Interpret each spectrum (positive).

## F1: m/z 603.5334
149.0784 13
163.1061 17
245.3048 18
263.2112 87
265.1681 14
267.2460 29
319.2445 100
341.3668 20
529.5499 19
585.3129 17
Ion formula probably C39H71O4+. A better scan would help confirm this. Some main peaks are unassigned, so the spectrum may be mixed. Retention 17.4 min.

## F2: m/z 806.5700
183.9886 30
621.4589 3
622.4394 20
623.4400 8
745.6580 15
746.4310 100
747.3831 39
Ion formula probably C46H81NO8P+. A better scan would help confirm this. Some main peaks are unassigned, so the spectrum may be mixed. Retention 17.6 min.

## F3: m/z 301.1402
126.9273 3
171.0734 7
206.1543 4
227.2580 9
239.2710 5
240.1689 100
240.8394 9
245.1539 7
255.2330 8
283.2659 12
Ion formula probably C16H22NaO4+. A better scan would help confirm this. Retention 17.8 min.

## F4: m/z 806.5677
183.9788 100
621.3759 2
622.4219 12 C35H61NO6P+
623.4456 5 C36H64O6P+
745.4705 7
746.4130 64
747.3900 26
A weak lead: PC 38:6, C46H80NO8P, [M+H]+. Retention 17.8 min.

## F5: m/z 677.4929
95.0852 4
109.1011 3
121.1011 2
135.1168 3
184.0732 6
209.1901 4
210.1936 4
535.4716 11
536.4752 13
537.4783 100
The ion is C36H71NO8P+. Class: Glycerophospholipids. The selected precursor is its M+1 isotope peak. Retention 18.0 min.

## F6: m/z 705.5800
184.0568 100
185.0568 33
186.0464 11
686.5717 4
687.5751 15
Ion formula probably C40H82O7P+. A better scan would help confirm this. Retention 18.2 min.

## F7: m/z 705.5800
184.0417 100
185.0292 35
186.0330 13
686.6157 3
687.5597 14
Ion formula probably C40H82O7P+. A better scan would help confirm this. Some main peaks are unassigned, so the spectrum may be mixed. Retention 18.3 min.

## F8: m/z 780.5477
146.9817 92 C2H5NaO4P+
184.0736 3
465.2376 6 C23H39NaO6P+
575.5036 47 C37H67O4+
597.4851 100
721.4775 31 C39H71NaO8P+ (loss of C3H9N)
780.5511 12 C42H80NNaO8P+ precursor
C42H80NNaO8P+; most likely C42H80NO8P as [M+Na]+. No structure assigned. Retention 19.0 min.

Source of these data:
Mass spectrometer: LTQ Velos ETD
Run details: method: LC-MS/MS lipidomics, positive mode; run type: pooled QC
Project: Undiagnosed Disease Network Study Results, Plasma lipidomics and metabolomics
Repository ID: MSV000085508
